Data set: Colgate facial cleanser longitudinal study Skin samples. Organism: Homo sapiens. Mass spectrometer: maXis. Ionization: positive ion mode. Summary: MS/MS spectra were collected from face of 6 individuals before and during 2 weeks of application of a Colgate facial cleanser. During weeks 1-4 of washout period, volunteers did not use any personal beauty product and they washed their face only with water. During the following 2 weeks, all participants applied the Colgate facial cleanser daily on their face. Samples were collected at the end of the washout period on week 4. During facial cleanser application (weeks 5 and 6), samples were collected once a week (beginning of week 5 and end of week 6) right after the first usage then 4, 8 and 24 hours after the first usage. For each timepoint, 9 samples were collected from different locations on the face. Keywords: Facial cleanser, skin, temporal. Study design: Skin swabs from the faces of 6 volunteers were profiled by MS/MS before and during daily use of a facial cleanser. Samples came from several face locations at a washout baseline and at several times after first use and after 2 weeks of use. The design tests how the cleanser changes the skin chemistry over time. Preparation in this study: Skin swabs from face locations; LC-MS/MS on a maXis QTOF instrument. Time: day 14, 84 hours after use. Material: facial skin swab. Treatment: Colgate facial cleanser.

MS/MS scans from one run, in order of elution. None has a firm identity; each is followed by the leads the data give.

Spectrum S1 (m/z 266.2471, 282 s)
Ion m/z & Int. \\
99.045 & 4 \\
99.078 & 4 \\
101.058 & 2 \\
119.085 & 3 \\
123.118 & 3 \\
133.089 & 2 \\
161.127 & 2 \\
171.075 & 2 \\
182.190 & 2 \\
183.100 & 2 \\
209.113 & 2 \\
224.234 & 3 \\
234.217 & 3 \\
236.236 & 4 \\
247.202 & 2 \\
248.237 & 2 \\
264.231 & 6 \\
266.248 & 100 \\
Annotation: Tentative composition C17H32NO+.

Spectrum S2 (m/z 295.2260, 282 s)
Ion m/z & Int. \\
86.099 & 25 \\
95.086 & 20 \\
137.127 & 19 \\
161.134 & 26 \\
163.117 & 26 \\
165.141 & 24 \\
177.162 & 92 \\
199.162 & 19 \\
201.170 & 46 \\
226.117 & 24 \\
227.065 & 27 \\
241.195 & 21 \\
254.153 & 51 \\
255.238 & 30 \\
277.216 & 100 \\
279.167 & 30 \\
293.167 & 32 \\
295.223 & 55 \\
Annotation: Losses from the precursor: H2O to 277.216, 3 H2O to 241.195. Small ions: 95.086 C7H11+. Formula: undetermined. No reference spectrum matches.

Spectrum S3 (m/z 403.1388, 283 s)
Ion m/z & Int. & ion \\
95.085 & 6 & C7H11+ \\
185.139 & 3 &  \\
211.020 & 4 &  \\
213.145 & 3 &  \\
229.045 & 4 &  \\
236.132 & 3 &  \\
301.075 & 4 &  \\
302.074 & 4 &  \\
327.090 & 4 &  \\
329.062 & 4 &  \\
355.069 & 6 &  \\
358.070 & 10 &  \\
373.092 & 39 & C19H17O8+ (C2H6 lost) \\
374.097 & 17 &  \\
387.116 & 4 &  \\
388.104 & 4 &  \\
396.154 & 4 &  \\
403.135 & 100 & precursor \\
Annotation: [M+H]+ of C21H22O8; a weak lead is Nobiletin, COc1ccc(-c2cc(=O)c3c(OC)c(OC)c(OC)c(OC)c3o2)cc1OC or something close to it. Likely class: Flavonoids. Estimated probability 0.69.
Structure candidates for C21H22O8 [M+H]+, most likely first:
  Nobiletin, COc1ccc(-c2cc(=O)c3c(OC)c(OC)c(OC)c(OC)c3o2)cc1OC 0.34
  COc1ccc(OC)c(-c2cc(=O)c3c(OC)c(OC)c(OC)c(OC)c3o2)c1 0.07
  other 0.59

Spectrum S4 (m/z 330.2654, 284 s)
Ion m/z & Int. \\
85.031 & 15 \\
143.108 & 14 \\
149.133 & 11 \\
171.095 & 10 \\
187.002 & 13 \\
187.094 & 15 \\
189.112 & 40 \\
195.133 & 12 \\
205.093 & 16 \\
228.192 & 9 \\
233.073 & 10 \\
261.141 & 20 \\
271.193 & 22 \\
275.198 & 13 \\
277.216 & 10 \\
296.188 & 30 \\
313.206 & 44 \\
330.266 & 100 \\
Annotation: Tentative composition C18H36NO4+. A better scan would help confirm this.

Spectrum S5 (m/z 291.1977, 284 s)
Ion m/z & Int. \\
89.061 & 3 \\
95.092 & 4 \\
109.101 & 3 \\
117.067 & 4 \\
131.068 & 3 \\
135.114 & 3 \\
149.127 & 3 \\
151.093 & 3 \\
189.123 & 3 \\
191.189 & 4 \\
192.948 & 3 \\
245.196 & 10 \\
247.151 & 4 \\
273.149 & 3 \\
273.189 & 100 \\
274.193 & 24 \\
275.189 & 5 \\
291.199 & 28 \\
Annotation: Losses from the precursor: H2O to 273.189. Tentative formulas, best first: C15H31O3S+, score 0.10. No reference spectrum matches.

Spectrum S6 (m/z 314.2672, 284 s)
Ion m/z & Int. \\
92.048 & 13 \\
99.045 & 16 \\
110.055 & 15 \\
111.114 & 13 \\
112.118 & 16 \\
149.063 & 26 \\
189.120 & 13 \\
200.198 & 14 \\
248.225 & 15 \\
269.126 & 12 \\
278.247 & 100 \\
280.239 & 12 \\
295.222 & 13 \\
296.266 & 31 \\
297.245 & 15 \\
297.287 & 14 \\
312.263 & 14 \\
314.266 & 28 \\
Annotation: Tentative composition C18H36NO3+.

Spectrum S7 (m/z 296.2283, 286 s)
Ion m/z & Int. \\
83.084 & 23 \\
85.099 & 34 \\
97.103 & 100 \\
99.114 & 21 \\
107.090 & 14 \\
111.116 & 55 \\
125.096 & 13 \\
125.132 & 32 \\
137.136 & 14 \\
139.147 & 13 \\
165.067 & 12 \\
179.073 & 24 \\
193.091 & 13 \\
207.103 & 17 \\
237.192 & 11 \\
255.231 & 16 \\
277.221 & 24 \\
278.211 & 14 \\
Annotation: Small ions: 139.147 C10H19+, 125.132 C9H17+, 111.116 C8H15+. Formula: undetermined. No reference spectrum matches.

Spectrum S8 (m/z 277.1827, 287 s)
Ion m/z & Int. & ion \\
83.084 & 66 & C6H11+ (C8H18O3S lost) \\
85.100 & 65 & C6H13+ (C8H16O3S lost) \\
97.102 & 94 & C7H13+ (C7H16O3S lost) \\
99.114 & 39 &  \\
111.117 & 99 & C8H15+ (C6H14O3S lost) \\
112.125 & 17 &  \\
125.133 & 58 & C9H17+ (C5H12O3S lost) \\
126.139 & 27 &  \\
139.146 & 31 &  \\
151.043 & 21 & C5H11O3S+ (C9H18 lost) \\
165.059 & 100 & C6H13O3S+ (C8H16 lost) \\
179.069 & 28 &  \\
180.075 & 21 &  \\
193.097 & 16 &  \\
207.106 & 26 & C9H19O3S+ (C5H10 lost) \\
208.098 & 17 &  \\
208.117 & 25 &  \\
221.119 & 42 & C10H21O3S+ (C4H8 lost) \\
Annotation: Likely formula C14H28O3S ([M+H]+, ion C14H29O3S+). A better scan would help confirm this. Estimated probability 0.72.
Structure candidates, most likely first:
  sodium-tetradecyl-sulfate, CCCCC(CC)CCC(CC(C)C)OS(=O)(=O)O as [M+H-H2O]+ 0.15
  4,4-bis(2-methylpropyl)cyclohexane-1-sulfonic acid, CC(C)CC1(CC(C)C)CCC(S(=O)(=O)O)CC1 as [M+H]+ 0.05
  other 0.80

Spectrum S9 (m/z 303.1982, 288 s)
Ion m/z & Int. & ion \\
77.027 & 8 &  \\
95.086 & 7 & C7H11+ \\
97.066 & 8 &  \\
107.060 & 7 &  \\
107.084 & 10 &  \\
121.099 & 15 &  \\
175.118 & 9 &  \\
203.188 & 7 &  \\
205.149 & 7 &  \\
231.208 & 10 &  \\
240.233 & 8 &  \\
241.236 & 18 &  \\
267.177 & 13 & C16H27OS+ (2 H2O lost) \\
285.188 & 100 & C16H29O2S+ (H2O lost) \\
286.191 & 16 &  \\
301.239 & 13 &  \\
301.291 & 11 &  \\
303.202 & 29 & precursor \\
Annotation: Tentative composition C16H31O3S+. Estimated probability 0.63.
Structure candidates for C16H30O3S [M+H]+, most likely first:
  CCCCCCCCC1(O)CC2CCCC(C1)S2(=O)=O 0.14
  CCCCCCCCCC1(O)CC2CCC(C1)S2(=O)=O 0.09
  other 0.77

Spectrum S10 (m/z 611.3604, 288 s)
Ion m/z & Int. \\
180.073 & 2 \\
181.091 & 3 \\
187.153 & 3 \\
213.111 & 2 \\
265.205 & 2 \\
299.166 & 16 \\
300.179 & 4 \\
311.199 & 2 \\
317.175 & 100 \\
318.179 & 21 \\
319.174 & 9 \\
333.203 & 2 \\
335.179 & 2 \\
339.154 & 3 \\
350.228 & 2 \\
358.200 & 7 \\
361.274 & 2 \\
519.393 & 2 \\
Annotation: Tentative composition C28H60NaO8S2+. Estimated probability 0.67.

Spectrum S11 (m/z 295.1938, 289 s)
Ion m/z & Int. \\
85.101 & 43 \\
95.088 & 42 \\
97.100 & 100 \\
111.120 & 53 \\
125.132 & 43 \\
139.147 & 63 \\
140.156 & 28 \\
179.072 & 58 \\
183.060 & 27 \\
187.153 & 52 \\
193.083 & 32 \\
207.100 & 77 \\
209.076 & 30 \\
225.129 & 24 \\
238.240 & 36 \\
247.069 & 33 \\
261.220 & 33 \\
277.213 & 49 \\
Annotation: Tentative composition C14H31O4S+. Some main peaks are unassigned, so the spectrum may be mixed.

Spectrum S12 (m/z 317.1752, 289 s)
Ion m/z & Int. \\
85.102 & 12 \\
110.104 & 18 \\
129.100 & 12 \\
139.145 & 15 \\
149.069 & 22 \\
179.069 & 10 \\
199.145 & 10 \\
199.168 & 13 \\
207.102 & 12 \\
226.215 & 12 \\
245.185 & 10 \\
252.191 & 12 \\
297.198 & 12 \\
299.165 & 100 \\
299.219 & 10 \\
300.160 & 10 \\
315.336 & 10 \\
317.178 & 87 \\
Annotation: Tentative composition C19H25O4+. A better scan would help confirm this.

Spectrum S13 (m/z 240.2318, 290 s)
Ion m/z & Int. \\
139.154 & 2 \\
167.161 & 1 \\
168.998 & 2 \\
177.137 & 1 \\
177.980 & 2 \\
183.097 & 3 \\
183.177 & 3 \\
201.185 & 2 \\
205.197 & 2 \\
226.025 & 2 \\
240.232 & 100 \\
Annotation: The ion is C15H30NO+. A better scan would help confirm this.

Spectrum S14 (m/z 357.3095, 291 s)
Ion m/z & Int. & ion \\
108.083 & 1 &  \\
140.080 & 1 &  \\
159.082 & 2 &  \\
161.097 & 1 &  \\
163.076 & 1 &  \\
168.102 & 3 &  \\
192.110 & 2 &  \\
217.192 & 2 &  \\
231.131 & 1 &  \\
233.157 & 1 &  \\
237.172 & 2 &  \\
254.247 & 100 & C16H32NO+ (C4H9NO2 lost) \\
255.220 & 3 &  \\
255.252 & 22 &  \\
276.084 & 2 &  \\
279.207 & 2 &  \\
341.245 & 2 &  \\
357.311 & 11 & precursor \\
Annotation: [M+H]+ of C20H40N2O3; a weak lead is carboxymethyl-dimethyl-[3-(tridecanoylamino)propyl]azanium, CCCCCCCCCCCCC(=O)NCCC[N+](C)(C)CC(=O)[O-] or something close to it. Estimated probability 0.60.
Structure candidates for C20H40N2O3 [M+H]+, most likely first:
  carboxymethyl-dimethyl-[3-(tridecanoylamino)propyl]azanium, CCCCCCCCCCCCC(=O)NCCC[N+](C)(C)CC(=O)[O-] 0.60
  other 0.40

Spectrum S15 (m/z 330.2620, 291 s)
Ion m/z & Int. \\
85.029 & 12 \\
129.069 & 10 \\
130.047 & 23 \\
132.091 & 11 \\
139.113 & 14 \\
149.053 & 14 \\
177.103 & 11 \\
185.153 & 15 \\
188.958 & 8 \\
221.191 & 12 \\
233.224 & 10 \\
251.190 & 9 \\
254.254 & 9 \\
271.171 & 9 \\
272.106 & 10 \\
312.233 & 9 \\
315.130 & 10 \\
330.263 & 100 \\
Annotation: Tentative composition C18H36NO4+. A better scan would help confirm this.
